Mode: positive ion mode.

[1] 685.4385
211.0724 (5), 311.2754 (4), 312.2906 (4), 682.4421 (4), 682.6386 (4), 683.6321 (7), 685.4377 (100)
Ion formula probably C42H63NaO4P+. Another ion of the same compound would help confirm this. RT 8.0 min.

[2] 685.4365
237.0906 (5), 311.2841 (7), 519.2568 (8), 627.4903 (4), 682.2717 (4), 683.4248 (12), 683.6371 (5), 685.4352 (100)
The ion is C42H63NaO4P+. Another ion of the same compound would help confirm this. RT 8.2 min.

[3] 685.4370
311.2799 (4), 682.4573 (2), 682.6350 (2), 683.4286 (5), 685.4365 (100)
The ion is C42H63NaO4P+. Another ion of the same compound would help confirm this. RT 8.2 min.

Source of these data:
Sample origin: Staphylococcus sp.
Acquired on: impact HD
Study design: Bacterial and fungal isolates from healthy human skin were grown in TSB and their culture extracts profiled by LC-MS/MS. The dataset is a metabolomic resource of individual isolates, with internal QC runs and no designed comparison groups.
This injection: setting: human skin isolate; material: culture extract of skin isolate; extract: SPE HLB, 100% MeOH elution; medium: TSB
Dataset: Human Skin Microbiome Isolates
